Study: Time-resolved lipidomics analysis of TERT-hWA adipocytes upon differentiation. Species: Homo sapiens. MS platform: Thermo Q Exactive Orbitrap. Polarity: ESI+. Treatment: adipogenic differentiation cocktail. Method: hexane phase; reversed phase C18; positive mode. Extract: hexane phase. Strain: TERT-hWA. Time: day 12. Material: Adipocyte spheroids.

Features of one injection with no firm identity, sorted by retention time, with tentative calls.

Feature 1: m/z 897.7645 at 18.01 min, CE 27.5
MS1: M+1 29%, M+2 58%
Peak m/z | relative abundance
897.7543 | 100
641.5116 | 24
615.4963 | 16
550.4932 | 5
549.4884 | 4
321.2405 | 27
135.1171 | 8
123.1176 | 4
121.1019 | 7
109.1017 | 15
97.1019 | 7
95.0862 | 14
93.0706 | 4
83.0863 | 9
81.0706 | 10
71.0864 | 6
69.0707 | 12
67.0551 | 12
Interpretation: By mass alone: 135.1171 C10H15+, 123.1176 C9H15+, 121.1019 C9H13+, 109.1017 C8H13+, 97.1019 C7H13+, 95.0862 C7H11+, 93.0706 C7H9+, 83.0863 C6H11+, 81.0706 C6H9+, 71.0864 C5H11+, 69.0707 C5H9+, 67.0551 C5H7+.

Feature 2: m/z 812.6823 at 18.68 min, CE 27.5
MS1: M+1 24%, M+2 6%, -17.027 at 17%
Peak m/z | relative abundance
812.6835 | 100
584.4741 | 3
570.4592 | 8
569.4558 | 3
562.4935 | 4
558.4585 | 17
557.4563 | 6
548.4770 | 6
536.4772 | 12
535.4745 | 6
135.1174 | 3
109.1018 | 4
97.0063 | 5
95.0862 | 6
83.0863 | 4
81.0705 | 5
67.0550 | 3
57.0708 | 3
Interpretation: Composition C50H92NaO6+; not identified further. The selected precursor is its M+1 isotope peak.

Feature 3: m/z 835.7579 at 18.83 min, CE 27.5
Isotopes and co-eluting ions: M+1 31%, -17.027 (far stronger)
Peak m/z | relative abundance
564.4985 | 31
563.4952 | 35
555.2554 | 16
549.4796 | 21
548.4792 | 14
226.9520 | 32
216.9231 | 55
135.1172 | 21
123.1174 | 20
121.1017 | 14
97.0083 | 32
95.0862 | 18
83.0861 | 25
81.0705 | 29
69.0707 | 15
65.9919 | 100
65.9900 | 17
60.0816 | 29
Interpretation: By mass alone: 135.1172 C10H15+, 123.1174 C9H15+, 121.1017 C9H13+, 95.0862 C7H11+, 83.0861 C6H11+, 81.0705 C6H9+, 69.0707 C5H9+, 60.0816 C3H10N+.

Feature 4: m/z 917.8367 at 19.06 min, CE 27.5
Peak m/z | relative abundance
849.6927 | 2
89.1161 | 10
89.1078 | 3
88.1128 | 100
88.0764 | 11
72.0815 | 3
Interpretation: By mass alone: 88.1128 C5H14N+, 88.0764 C4H10NO+. The spectrum may be mixed.

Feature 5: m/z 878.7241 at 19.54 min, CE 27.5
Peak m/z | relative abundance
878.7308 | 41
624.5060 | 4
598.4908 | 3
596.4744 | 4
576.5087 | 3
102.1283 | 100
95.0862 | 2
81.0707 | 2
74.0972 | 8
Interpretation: By mass alone: 102.1283 C6H16N+, 74.0972 C4H12N+. The spectrum may be mixed.

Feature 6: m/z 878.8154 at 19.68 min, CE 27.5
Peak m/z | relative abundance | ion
624.5058 | 10 | 
622.4902 | 18 | 
621.4864 | 10 | 
602.5228 | 6 | 
600.5070 | 12 | 
599.5042 | 5 | 
598.4902 | 8 | 
596.4745 | 10 | 
576.5070 | 5 | 
572.4747 | 8 | 
550.4927 | 8 | 
109.1016 | 6 | C8H13+
102.1283 | 100 | 
95.0861 | 11 | C7H11+
83.0863 | 6 | C6H11+
81.0706 | 7 | C6H9+
74.0972 | 11 | 
67.0550 | 7 | C5H7+
Interpretation: Composition C55H108NO6+; not identified further. Likely class: Glycerolipids. This scan alone may not settle the call. The spectrum may be mixed.

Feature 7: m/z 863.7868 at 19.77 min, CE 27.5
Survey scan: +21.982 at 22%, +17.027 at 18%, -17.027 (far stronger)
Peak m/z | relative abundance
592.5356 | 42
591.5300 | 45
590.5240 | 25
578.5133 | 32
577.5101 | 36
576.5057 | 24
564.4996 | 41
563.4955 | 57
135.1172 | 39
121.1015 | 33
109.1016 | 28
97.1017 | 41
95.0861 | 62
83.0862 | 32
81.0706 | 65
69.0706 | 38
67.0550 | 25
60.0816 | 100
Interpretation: Tentative composition C54H104NO6+. The selected precursor is its M+1 isotope peak.

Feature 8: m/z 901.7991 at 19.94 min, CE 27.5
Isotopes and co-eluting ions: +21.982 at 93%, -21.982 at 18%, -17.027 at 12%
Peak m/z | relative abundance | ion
645.4871 | 100 | 
623.5046 | 38 | C36H67N2O6+
573.4870 | 34 | C32H65N2O6+
551.5031 | 71 | 
351.2298 | 42 | C19H31N2O4+
135.1171 | 28 | C10H15+
123.1171 | 19 | C9H15+
121.1017 | 18 | C9H13+
109.1017 | 36 | C8H13+
97.1018 | 27 | C7H13+
95.0862 | 52 | C7H11+
91.0548 | 19 | C7H7+
85.1019 | 16 | C6H13+
83.0863 | 31 | C6H11+
81.0706 | 51 | C6H9+
71.0863 | 32 | C5H11+
69.0707 | 25 | C5H9+
67.0551 | 23 | C5H7+
Interpretation: Tentative composition C56H105N2O6+. This ion alone may not settle the call.

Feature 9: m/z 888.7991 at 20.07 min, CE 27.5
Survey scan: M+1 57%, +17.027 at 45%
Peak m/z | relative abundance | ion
603.5309 | 31 | 
589.5125 | 42 | 
575.5034 | 35 | 
226.9518 | 48 | 
218.9203 | 29 | 
216.9234 | 44 | 
137.1329 | 26 | C10H17+
123.1173 | 25 | C9H15+
121.1018 | 36 | C9H13+
109.1018 | 53 | C8H13+
97.1020 | 27 | C7H13+
97.0062 | 37 | 
95.0862 | 100 | C7H11+
90.9775 | 23 | 
83.0862 | 41 | C6H11+
81.0706 | 65 | C6H9+
69.0706 | 49 | C5H9+
67.0551 | 32 | C5H7+
Interpretation: Tentative composition C56H106NO6+.

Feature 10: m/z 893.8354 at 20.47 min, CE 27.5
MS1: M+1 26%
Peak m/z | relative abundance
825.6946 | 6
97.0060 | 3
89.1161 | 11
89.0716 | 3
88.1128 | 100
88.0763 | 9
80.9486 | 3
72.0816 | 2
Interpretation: Tentative composition C56H110NO6+. The selected precursor is its M+1 isotope peak.

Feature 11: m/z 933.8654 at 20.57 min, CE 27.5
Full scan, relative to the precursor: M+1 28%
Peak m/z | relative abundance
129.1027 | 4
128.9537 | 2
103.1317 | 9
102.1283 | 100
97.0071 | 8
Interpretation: Tentative composition C59H114NO6+. The selected precursor is its M+1 isotope peak.

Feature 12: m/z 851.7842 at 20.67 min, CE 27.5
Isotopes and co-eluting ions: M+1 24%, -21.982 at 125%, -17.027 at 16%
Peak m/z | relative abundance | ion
580.5301 | 59 | C36H70NO4+
579.5270 | 64 | 
578.5168 | 100 | C36H68NO4+
577.5117 | 99 | C36H67NO4+•
576.5081 | 43 | 
552.4992 | 66 | C34H66NO4+
551.4958 | 85 | 
550.4922 | 48 | 
135.1171 | 30 | C10H15+
121.1016 | 32 | C9H13+
109.1017 | 48 | C8H13+
97.1018 | 38 | C7H13+
95.0862 | 80 | C7H11+
83.0862 | 57 | C6H11+
81.0706 | 66 | C6H9+
71.0863 | 34 | C5H11+
69.0707 | 38 | C5H9+
67.0551 | 38 | C5H7+
Interpretation: Tentative composition C52H103N2O6+. This ion alone may not settle the call.

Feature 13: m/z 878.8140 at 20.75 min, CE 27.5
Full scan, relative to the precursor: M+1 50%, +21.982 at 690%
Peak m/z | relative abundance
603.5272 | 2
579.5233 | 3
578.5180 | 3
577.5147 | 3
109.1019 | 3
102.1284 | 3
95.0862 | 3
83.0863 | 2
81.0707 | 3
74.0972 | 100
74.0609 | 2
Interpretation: Tentative composition C55H108NO6+. This scan alone may not settle the call.

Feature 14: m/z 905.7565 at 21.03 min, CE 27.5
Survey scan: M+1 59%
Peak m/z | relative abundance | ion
905.7582 | 100 | C57H102NaO6+ (precursor)
649.5173 | 21 | C41H70NaO4+
627.5355 | 9 | 
606.5459 | 36 | 
605.5425 | 49 | 
604.5392 | 24 | 
599.5021 | 9 | C37H68NaO4+
577.5161 | 12 | 
265.2531 | 9 | C18H33O+
135.1172 | 10 | C10H15+
121.1016 | 12 | C9H13+
109.1017 | 14 | C8H13+
97.1018 | 15 | C7H13+
95.0861 | 25 | C7H11+
83.0862 | 17 | C6H11+
81.0706 | 21 | C6H9+
69.0707 | 13 | C5H9+
67.0551 | 11 | C5H7+
Interpretation: Composition C57H102NaO6+; not identified further. Likely class: Glycerolipids. This scan alone may not settle the call.

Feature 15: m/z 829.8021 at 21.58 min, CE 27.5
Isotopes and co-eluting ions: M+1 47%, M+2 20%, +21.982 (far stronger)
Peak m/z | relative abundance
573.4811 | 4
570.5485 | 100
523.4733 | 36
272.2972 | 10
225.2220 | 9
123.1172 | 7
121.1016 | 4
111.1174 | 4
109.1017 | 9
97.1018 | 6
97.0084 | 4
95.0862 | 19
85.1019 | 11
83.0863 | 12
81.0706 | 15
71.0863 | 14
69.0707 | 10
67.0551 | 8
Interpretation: By mass alone: 123.1172 C9H15+, 109.1017 C8H13+, 97.1018 C7H13+, 95.0862 C7H11+, 85.1019 C6H13+, 83.0863 C6H11+, 81.0706 C6H9+, 71.0863 C5H11+, 69.0707 C5H9+, 67.0551 C5H7+.

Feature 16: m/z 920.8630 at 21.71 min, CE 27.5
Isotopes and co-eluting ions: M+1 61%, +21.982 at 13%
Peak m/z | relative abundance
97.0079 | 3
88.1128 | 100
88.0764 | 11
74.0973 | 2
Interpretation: By mass alone: 88.1128 C5H14N+, 88.0764 C4H10NO+.

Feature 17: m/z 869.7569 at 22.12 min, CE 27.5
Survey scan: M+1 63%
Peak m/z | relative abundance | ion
869.7596 | 100 | C54H102NaO6+ (precursor)
613.5176 | 18 | C38H70NaO4+
601.5184 | 3 | C37H70NaO4+
599.4996 | 8 | 
591.5360 | 15 | 
587.5013 | 6 | C36H68NaO4+
585.4851 | 3 | 
577.5181 | 6 | C35H70NaO4+
573.4854 | 4 | 
565.5200 | 7 | 
551.5046 | 3 | 
97.1017 | 7 | C7H13+
97.0090 | 7 | 
97.0054 | 7 | 
95.0862 | 8 | C7H11+
83.0862 | 5 | C6H11+
81.0706 | 3 | C6H9+
71.0863 | 4 | C5H11+
Interpretation: Ion C54H102NaO6+, likely [M+Na]+ of C54H102O6; structure open. Likely class: Glycerolipids.

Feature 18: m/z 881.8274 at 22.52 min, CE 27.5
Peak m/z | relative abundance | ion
625.5187 | 64 | 
608.5643 | 72 | C38H74NO4+
607.5594 | 70 | 
606.5554 | 30 | 
603.5349 | 40 | C34H71N2O6+
599.5020 | 98 | C34H67N2O6+
581.5425 | 38 | 
580.5344 | 44 | C36H70NO4+
579.5281 | 54 | 
577.5203 | 100 | 
109.1017 | 49 | C8H13+
97.1018 | 42 | C7H13+
95.0862 | 81 | C7H11+
85.1019 | 35 | C6H13+
83.0863 | 59 | C6H11+
81.0706 | 60 | C6H9+
71.0863 | 51 | C5H11+
69.0707 | 38 | C5H9+
Interpretation: Composition C54H109N2O6+; not identified further. This ion alone may not settle the call. The spectrum may be mixed.

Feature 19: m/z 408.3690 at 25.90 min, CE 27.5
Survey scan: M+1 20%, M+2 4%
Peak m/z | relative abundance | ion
342.0869 | 6 | 
330.1030 | 5 | 
232.9104 | 63 | 
204.9544 | 11 | 
195.1232 | 100 | C8H19O5+
178.9022 | 55 | 
177.1125 | 16 | 
158.9645 | 30 | 
151.0967 | 9 | C6H15O4+
149.0237 | 5 | 
133.0862 | 71 | 
107.0707 | 14 | C4H11O3+
102.1282 | 6 | 
99.0677 | 5 | 
97.0067 | 17 | 
90.9773 | 58 | 
89.0604 | 90 | 
71.0862 | 7 | C5H11+
Interpretation: Tentative composition C22H50NO5+.
Possible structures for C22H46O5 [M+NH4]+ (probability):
2-[2-[2-(2-tetradecoxyethoxy)ethoxy]ethoxy]ethanol, CCCCCCCCCCCCCCOCCOCCOCCOCCO: 43%
something else: 57%

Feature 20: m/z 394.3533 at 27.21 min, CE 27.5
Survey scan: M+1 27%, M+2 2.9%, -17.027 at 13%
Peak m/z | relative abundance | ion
394.3484 | 10 | 
377.2645 | 4 | 
195.1232 | 100 | C8H19O5+
177.1128 | 8 | 
151.0970 | 9 | C6H15O4+
151.0278 | 3 | 
149.1176 | 14 | C7H17O3+
133.0863 | 71 | 
107.0708 | 18 | C4H11O3+
97.0086 | 6 | 
97.0054 | 5 | 
89.0604 | 83 | 
82.9457 | 4 | 
80.9486 | 16 | 
71.0863 | 6 | C5H11+
69.0706 | 4 | 
66.0373 | 32 | 
57.0708 | 8 | C4H9+
Interpretation: Ion C21H48NO5+, likely [M+NH4]+ of C21H44O5; structure open.
Possible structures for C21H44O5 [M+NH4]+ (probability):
2-[2-[2-(2-tridecoxyethoxy)ethoxy]ethoxy]ethanol, CCCCCCCCCCCCCOCCOCCOCCOCCO: 23%
CCCCCCCCCCCC(C)OCCOCCOCCOCCO (in silico): 4%
something else: 73%

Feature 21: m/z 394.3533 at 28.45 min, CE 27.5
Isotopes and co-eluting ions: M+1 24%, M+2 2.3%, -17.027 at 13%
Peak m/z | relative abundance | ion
195.1231 | 100 | C8H19O5+
177.1125 | 10 | 
167.1280 | 3 | 
151.0966 | 15 | C6H15O4+
149.1176 | 8 | C7H17O3+
133.0862 | 64 | 
121.1227 | 4 | 
107.9672 | 5 | 
107.0709 | 12 | C4H11O3+
97.0085 | 5 | 
97.0054 | 5 | 
89.0604 | 69 | 
82.9455 | 4 | 
80.9486 | 17 | 
71.0863 | 7 | C5H11+
66.0385 | 4 | 
66.0365 | 23 | 
57.0708 | 7 | C4H9+
Interpretation: Ion C21H48NO5+, likely [M+NH4]+ of C21H44O5; structure open. Likely class: Organooxygen compounds.
Possible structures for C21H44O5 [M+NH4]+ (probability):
2-[2-[2-(2-tridecoxyethoxy)ethoxy]ethoxy]ethanol, CCCCCCCCCCCCCOCCOCCOCCOCCO: 23%
CCCCCCCCCCCC(C)OCCOCCOCCOCCO (in silico): 4%
something else: 73%

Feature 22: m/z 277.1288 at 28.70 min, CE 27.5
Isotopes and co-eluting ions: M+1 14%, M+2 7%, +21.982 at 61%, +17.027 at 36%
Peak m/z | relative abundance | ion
217.1076 | 9 | C10H17O5+ (loss of C2H4O2)
203.0919 | 2 | 
185.0449 | 2 | 
157.0499 | 100 | C7H9O4+
157.0136 | 2 | 
149.0235 | 3 | 
133.0499 | 10 | C5H9O4+
129.0186 | 5 | C5H5O4+
90.9773 | 4 | 
82.9456 | 8 | 
80.9486 | 8 | 
66.0721 | 6 | 
Interpretation: Likely Triethyl citrate, CCOC(=O)CC(O)(CC(=O)OCC)C(=O)OCC (C12H20O7, [M+H]+). Likely class: Carboxylic acids and derivatives.
Possible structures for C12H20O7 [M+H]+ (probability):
Triethyl citrate, CCOC(=O)CC(O)(CC(=O)OCC)C(=O)OCC: 88%
something else: 12%

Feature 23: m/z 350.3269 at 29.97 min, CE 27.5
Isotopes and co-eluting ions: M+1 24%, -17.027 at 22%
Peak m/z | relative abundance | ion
340.1252 | 4 | 
171.1385 | 5 | C10H19O2+
151.0968 | 100 | C6H15O4+
149.1178 | 7 | C7H17O3+
133.0864 | 13 | 
123.1175 | 5 | C9H15+
107.0708 | 10 | C4H11O3+
102.1283 | 10 | 
97.0082 | 17 | 
89.0604 | 80 | 
87.0812 | 5 | C5H11O+
85.1019 | 10 | C6H13+
82.9456 | 7 | 
80.9486 | 11 | 
74.0973 | 13 | 
71.0864 | 12 | C5H11+
62.9825 | 4 | 
57.0708 | 8 | C4H9+
Interpretation: Ion C19H44NO4+, likely [M+NH4]+ of C19H40O4; structure open. Likely class: Organooxygen compounds.
Possible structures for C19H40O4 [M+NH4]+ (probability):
2-[2-(2-tridecoxyethoxy)ethoxy]ethanol, CCCCCCCCCCCCCOCCOCCOCCO: 49%
2-[2-(2-tridecan-2-yloxyethoxy)ethoxy]ethanol, CCCCCCCCCCCC(C)OCCOCCOCCO: 5%
something else: 46%

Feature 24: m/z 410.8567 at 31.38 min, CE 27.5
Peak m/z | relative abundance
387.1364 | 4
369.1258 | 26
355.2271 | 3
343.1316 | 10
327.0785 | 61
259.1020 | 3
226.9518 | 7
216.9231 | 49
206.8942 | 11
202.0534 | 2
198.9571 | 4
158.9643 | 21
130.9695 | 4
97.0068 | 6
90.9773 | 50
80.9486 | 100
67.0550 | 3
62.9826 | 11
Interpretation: Reads as salt cluster ion (C4H4O8Cl2Na7+).

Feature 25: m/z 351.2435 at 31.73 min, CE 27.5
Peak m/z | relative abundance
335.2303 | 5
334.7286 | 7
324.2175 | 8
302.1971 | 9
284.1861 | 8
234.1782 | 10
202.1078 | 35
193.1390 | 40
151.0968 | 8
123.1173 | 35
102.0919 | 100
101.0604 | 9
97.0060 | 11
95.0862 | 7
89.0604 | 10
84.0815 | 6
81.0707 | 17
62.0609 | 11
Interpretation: By mass alone: 123.1173 C9H15+, 102.0919 C5H12NO+, 101.0604 C5H9O2+, 95.0862 C7H11+, 89.0604 C4H9O2+, 84.0815 C5H10N+, 81.0707 C6H9+, 62.0609 C2H8NO+. The spectrum may be mixed.
